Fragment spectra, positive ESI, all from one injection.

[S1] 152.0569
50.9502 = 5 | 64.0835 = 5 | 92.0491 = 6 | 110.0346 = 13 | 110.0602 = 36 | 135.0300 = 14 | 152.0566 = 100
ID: The ion is C5H6N5O+. Eluted at 76 s.

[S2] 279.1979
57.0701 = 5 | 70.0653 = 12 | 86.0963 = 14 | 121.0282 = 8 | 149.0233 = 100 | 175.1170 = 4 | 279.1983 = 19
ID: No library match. No confident formula. Low-mass fragments fit 70.0653 C4H8N+, 57.0701 C4H9+. Eluted at 166 s.

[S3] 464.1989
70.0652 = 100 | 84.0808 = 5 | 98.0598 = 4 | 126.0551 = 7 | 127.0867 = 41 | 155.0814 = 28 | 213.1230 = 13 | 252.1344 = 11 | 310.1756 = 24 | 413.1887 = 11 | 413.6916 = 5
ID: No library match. Formula candidates: C17H30N5O10+ (81% of fragment height). Low-mass fragments fit 155.0814 C7H11N2O2+, 127.0867 C6H11N2O+, 126.0551 C6H8NO2+, 84.0808 C5H10N+, 70.0652 C4H8N+. Possible markers: 70.0652 (proline immonium). Eluted at 174 s.

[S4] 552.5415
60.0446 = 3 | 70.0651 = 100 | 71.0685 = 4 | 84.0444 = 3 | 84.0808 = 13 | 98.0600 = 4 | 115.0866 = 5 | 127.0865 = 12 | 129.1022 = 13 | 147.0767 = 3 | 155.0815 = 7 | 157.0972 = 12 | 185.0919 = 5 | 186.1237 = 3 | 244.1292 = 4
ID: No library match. No confident formula. Low-mass fragments fit 157.0972 C7H13N2O2+, 155.0815 C7H11N2O2+, 129.1022 C6H13N2O+, 127.0865 C6H11N2O+, 115.0866 C5H11N2O+, 84.0808 C5H10N+, 70.0651 C4H8N+. Possible markers: 70.0651 (proline immonium). Eluted at 181 s.

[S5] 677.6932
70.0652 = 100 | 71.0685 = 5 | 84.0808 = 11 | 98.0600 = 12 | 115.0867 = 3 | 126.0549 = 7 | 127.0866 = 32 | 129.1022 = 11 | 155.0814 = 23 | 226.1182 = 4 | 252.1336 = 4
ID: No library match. Formula candidates: C44H89N2O2+ (72% of fragment height). Low-mass fragments fit 155.0814 C7H11N2O2+, 129.1022 C6H13N2O+, 127.0866 C6H11N2O+, 126.0549 C6H8NO2+, 98.0600 C5H8NO+, 84.0808 C5H10N+, 70.0652 C4H8N+. Possible markers: 70.0652 (proline immonium). Eluted at 187 s.

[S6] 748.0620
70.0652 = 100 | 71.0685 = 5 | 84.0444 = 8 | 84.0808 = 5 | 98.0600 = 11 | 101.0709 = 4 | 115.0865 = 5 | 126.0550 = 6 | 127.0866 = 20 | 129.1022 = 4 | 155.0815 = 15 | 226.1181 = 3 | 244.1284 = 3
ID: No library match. No confident formula. Low-mass fragments fit 155.0815 C7H11N2O2+, 127.0866 C6H11N2O+, 126.0550 C6H8NO2+, 115.0865 C5H11N2O+, 98.0600 C5H8NO+, 84.0444 C4H6NO+, 70.0652 C4H8N+. Possible markers: 70.0652 (proline immonium). Eluted at 192 s.

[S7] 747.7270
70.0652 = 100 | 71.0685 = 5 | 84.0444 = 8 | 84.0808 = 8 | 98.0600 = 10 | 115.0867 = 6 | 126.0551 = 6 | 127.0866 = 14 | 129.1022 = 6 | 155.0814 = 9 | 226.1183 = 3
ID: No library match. No confident formula. Low-mass fragments fit 155.0814 C7H11N2O2+, 129.1022 C6H13N2O+, 127.0866 C6H11N2O+, 126.0551 C6H8NO2+, 115.0867 C5H11N2O+, 98.0600 C5H8NO+, 84.0808 C5H10N+, 84.0444 C4H6NO+, 70.0652 C4H8N+. Possible markers: 70.0652 (proline immonium). Eluted at 192 s.

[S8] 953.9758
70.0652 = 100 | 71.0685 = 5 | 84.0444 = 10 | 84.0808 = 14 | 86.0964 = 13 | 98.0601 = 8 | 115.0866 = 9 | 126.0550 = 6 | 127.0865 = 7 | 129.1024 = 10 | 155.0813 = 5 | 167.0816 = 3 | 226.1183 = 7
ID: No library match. No confident formula. Low-mass fragments fit 155.0813 C7H11N2O2+, 129.1024 C6H13N2O+, 127.0865 C6H11N2O+, 126.0550 C6H8NO2+, 115.0866 C5H11N2O+, 98.0601 C5H8NO+, 86.0964 C5H12N+, 84.0808 C5H10N+, 84.0444 C4H6NO+, 70.0652 C4H8N+. Possible markers: 70.0652 (proline immonium). Eluted at 217 s.

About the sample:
Sample origin: Homo sapiens
Instrument: Q Exactive
Run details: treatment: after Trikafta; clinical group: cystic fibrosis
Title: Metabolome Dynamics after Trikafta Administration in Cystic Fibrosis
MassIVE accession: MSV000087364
